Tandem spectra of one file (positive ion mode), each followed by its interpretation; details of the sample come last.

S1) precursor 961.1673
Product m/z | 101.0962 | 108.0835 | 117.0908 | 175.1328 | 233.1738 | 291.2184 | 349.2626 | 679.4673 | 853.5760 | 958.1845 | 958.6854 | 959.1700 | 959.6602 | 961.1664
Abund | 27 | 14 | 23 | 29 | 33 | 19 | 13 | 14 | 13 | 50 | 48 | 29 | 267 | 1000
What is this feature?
Small ions: 117.0908 C6H13O2+, 101.0962 C6H13O+. No formula scored well. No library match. Retention 560 s.

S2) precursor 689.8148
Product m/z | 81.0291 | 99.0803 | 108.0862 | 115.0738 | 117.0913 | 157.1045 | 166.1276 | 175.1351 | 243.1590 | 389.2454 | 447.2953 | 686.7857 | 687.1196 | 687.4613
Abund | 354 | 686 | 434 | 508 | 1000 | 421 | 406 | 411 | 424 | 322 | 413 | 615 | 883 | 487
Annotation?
Small ions: 117.0913 C6H13O2+, 99.0803 C6H11O+. No formula scored well. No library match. Retention 560 s.

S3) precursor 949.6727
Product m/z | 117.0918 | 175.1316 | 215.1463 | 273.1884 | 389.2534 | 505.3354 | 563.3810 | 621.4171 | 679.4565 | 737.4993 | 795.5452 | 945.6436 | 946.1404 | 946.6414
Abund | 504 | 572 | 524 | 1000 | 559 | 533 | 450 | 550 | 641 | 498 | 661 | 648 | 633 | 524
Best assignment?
No formula scored well. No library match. Retention 561 s.

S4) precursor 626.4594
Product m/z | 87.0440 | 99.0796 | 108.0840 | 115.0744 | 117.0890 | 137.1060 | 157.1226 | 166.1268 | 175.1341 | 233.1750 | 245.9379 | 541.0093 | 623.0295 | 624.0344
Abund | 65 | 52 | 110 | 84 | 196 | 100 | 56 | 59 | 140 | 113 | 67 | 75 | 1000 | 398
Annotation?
Small ions: 157.1226 C9H17O2+, 87.0440 C4H7O2+. No formula scored well. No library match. Retention 562 s.

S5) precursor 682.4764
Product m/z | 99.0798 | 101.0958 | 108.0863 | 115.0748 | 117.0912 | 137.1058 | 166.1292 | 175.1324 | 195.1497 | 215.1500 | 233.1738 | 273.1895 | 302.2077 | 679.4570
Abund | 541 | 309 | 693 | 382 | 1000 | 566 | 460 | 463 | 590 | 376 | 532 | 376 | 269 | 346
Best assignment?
Small ions: 117.0912 C6H13O2+, 101.0958 C6H13O+. No formula scored well. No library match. Retention 563 s.

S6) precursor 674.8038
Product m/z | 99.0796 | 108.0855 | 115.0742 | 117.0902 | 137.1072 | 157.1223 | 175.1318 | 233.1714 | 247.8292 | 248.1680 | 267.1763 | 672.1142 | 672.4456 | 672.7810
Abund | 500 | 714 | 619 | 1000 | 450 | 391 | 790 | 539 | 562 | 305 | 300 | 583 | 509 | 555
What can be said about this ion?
Small ions: 157.1223 C9H17O2+, 137.1072 C8H13N2+. No formula scored well. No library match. Retention 564 s.

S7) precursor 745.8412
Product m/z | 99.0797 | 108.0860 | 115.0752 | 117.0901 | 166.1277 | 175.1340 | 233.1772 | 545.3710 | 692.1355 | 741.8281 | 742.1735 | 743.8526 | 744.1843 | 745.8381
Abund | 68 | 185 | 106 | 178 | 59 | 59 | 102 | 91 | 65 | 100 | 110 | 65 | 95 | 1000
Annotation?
Small ions: 115.0752 C6H11O2+. No formula scored well. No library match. Retention 564 s.

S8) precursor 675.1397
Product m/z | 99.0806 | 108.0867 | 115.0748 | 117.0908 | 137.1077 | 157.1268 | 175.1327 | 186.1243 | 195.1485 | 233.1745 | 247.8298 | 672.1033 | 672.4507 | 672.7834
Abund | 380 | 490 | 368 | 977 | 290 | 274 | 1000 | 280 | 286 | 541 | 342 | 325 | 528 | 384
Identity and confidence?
Small ions: 137.1077 C8H13N2+, 117.0908 C6H13O2+, 99.0806 C6H11O+. No formula scored well. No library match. Retention 565 s.

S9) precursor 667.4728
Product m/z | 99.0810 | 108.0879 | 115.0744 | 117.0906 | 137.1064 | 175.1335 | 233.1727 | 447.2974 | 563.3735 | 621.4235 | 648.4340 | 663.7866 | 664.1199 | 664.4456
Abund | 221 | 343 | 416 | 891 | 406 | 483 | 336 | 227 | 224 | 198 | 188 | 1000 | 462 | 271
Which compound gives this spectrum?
Small ions: 137.1064 C8H13N2+, 117.0906 C6H13O2+, 99.0810 C6H11O+. No formula scored well. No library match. Retention 565 s.

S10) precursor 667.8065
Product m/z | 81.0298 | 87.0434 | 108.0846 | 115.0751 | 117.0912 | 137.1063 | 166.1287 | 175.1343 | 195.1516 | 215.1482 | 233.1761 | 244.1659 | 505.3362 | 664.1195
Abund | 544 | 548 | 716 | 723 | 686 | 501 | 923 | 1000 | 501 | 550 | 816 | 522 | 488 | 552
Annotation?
Small ions: 117.0912 C6H13O2+, 115.0751 C6H11O2+, 87.0434 C4H7O2+. No formula scored well. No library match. Retention 566 s.

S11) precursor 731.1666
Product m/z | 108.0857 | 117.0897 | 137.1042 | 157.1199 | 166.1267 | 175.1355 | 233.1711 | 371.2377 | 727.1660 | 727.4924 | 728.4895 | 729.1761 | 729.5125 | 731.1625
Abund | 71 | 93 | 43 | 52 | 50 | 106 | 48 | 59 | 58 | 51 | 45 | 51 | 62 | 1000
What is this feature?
No formula scored well. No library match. Retention 568 s.

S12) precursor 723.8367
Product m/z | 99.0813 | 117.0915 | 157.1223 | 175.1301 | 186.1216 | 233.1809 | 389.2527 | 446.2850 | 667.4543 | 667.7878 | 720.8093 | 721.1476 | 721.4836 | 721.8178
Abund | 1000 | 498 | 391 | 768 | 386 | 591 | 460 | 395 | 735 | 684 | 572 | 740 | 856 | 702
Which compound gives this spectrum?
Small ions: 157.1223 C9H17O2+, 117.0915 C6H13O2+. No formula scored well. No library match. Retention 569 s.

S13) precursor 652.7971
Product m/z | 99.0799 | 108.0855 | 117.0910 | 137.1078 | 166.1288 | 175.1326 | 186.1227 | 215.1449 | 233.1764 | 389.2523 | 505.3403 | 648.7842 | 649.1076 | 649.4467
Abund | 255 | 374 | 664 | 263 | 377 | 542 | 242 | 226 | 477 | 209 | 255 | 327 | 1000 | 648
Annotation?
Small ions: 117.0910 C6H13O2+. No formula scored well. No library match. Retention 569 s.

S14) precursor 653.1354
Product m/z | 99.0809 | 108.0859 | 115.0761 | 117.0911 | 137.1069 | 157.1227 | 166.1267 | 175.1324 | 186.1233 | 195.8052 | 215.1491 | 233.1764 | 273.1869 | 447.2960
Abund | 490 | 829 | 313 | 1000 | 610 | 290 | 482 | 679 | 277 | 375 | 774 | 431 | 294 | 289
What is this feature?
Small ions: 157.1227 C9H17O2+, 137.1069 C8H13N2+, 117.0911 C6H13O2+, 99.0809 C6H11O+. No formula scored well. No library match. Retention 572 s.

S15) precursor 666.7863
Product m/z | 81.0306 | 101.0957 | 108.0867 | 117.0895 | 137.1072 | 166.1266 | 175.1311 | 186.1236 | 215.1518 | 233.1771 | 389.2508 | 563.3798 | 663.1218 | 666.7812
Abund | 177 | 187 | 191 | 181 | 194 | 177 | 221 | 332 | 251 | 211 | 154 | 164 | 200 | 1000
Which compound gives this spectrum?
Small ions: 137.1072 C8H13N2+, 101.0957 C6H13O+. No formula scored well. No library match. Retention 572 s.

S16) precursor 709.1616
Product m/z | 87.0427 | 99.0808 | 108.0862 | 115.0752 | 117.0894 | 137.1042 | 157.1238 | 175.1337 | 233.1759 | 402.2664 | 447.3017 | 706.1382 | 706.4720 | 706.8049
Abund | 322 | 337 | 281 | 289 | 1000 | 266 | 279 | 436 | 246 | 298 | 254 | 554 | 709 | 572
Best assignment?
Small ions: 115.0752 C6H11O2+, 99.0808 C6H11O+. No formula scored well. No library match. Retention 573 s.

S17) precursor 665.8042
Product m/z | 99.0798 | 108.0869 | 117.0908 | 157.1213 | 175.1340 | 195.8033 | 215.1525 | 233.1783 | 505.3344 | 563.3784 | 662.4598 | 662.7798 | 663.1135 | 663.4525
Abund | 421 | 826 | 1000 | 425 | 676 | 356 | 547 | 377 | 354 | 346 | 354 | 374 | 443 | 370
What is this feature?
Small ions: 117.0908 C6H13O2+. No formula scored well. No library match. Retention 573 s.

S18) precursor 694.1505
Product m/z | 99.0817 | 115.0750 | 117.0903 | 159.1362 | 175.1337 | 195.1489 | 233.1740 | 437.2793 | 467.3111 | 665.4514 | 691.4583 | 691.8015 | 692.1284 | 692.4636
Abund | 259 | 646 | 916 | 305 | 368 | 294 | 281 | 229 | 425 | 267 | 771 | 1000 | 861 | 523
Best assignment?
Small ions: 115.0750 C6H11O2+. No formula scored well. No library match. Retention 574 s.

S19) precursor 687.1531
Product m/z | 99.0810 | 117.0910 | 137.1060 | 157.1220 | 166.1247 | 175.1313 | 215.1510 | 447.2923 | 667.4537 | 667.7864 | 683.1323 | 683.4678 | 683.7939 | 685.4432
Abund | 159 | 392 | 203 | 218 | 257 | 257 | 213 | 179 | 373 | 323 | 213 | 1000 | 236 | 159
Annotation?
Small ions: 157.1220 C9H17O2+, 117.0910 C6H13O2+, 99.0810 C6H11O+. No formula scored well. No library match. Retention 576 s.

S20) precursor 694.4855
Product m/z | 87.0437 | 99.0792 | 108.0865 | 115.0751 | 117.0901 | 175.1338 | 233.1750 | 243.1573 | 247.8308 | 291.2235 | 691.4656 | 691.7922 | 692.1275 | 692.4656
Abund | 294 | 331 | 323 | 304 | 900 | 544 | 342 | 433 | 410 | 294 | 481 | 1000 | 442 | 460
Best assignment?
Small ions: 115.0751 C6H11O2+, 87.0437 C4H7O2+. No formula scored well. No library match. Retention 576 s.

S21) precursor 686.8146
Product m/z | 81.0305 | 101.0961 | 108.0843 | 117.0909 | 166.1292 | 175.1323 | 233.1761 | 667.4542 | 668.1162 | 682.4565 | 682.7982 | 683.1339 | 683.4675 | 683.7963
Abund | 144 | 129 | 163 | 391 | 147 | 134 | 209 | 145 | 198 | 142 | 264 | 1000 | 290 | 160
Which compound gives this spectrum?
Small ions: 117.0909 C6H13O2+, 101.0961 C6H13O+. No formula scored well. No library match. Retention 578 s.

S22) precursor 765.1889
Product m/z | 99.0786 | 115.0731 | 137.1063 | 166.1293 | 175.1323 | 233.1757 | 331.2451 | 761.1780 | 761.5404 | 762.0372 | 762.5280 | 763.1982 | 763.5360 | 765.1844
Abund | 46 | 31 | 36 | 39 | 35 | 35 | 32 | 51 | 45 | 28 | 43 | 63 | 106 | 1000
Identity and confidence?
Tentative composition C32H38NaO20+. This scan alone may not settle the call. Retention 579 s.

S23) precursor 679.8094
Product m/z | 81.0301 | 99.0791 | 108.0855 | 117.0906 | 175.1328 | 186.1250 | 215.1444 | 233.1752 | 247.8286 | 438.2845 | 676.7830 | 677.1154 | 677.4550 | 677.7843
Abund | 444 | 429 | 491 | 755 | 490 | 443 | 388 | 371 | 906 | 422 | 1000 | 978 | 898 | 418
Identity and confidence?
Small ions: 117.0906 C6H13O2+. No formula scored well. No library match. Retention 581 s.

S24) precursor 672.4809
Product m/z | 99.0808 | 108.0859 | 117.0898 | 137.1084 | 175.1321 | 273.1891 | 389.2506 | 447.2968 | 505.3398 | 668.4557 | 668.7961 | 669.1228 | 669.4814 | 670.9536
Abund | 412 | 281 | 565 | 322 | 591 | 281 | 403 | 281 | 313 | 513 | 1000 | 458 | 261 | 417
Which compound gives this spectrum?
Small ions: 99.0808 C6H11O+. No formula scored well. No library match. Retention 582 s.

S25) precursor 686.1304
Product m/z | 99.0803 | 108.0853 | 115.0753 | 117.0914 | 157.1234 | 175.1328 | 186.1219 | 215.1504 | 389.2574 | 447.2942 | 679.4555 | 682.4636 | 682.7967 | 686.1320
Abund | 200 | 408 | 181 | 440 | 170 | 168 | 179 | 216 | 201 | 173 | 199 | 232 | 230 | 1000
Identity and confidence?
Small ions: 117.0914 C6H13O2+, 115.0753 C6H11O2+, 99.0803 C6H11O+. No formula scored well. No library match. Retention 583 s.

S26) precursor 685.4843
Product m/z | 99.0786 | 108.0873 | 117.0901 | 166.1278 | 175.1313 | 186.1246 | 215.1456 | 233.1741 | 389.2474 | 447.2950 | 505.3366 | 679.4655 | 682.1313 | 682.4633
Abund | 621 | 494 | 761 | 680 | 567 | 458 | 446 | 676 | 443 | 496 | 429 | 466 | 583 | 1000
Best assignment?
No formula scored well. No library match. Retention 585 s.

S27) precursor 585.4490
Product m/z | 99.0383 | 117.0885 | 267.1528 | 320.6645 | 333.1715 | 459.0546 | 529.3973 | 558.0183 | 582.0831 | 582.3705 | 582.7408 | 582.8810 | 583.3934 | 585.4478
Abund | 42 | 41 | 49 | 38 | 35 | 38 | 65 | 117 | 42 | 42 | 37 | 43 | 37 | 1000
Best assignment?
No formula scored well. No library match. Retention 588 s.

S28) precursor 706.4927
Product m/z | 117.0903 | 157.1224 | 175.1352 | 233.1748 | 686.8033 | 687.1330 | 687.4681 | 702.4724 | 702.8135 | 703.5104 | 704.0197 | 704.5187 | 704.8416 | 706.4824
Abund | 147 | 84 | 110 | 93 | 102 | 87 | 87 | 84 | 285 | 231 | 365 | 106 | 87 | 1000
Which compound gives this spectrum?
Small ions: 157.1224 C9H17O2+. No formula scored well. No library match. Retention 592 s.

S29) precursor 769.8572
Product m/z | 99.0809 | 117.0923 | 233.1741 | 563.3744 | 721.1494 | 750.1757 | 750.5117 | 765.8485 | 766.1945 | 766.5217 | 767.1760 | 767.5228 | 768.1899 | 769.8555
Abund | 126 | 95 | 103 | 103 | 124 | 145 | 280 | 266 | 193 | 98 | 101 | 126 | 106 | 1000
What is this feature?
Small ions: 99.0809 C6H11O+. No formula scored well. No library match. Retention 592 s.
